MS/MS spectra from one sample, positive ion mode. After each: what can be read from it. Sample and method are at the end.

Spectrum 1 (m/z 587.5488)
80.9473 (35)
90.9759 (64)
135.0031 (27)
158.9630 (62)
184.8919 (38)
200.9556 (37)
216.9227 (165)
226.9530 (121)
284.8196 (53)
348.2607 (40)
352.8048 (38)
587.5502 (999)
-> Likely inorganic or metal-containing ion. RT = 630 s

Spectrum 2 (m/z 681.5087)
341.2101 (90)
341.3134 (23)
342.2142 (43)
343.2260 (43)
397.2357 (93) (C23H34NaO4+)
398.2446 (33) (C23H35NaO4+•)
611.4693 (22) (C39H63O5+ (C2H7NaO lost))
679.4861 (45)
681.5065 (999) (precursor)
-> Best ion formula, uncertain: C41H70NaO6+. RT = 651 s

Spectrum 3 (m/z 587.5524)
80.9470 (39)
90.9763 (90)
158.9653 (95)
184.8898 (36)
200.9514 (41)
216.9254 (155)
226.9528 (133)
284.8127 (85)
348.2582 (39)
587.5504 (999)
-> Likely inorganic or metal-containing ion. RT = 633 s

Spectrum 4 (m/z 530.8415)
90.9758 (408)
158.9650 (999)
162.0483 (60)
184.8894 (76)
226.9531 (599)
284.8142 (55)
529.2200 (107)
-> Likely salt cluster ion: C5H9O12Cl2Na7K+. RT = 636 s

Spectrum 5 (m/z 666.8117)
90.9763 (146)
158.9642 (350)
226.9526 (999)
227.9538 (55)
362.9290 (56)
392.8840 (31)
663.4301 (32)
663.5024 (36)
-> Likely inorganic or metal-containing ion. RT = 659 s

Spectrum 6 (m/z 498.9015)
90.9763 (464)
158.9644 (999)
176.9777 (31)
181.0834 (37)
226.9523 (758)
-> Likely salt cluster ion: C7H3O10F6Na6+. RT = 667 s

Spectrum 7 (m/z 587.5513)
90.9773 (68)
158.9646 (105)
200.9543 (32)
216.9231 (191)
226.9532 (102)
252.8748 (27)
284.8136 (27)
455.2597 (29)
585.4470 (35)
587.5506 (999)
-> Likely inorganic or metal-containing ion. RT = 646 s

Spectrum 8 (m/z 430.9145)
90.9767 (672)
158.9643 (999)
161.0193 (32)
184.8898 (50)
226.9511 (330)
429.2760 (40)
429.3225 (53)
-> Likely salt cluster ion: C6H6O12Na7+. RT = 660 s

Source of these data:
Source: Kyphosus hawaiiensis
Acquired on: maXis
Preparation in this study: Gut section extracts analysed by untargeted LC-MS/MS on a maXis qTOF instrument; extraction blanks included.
Setting: farmed
Treatment: Sargassum diet
Material: pyloric caeca
Study: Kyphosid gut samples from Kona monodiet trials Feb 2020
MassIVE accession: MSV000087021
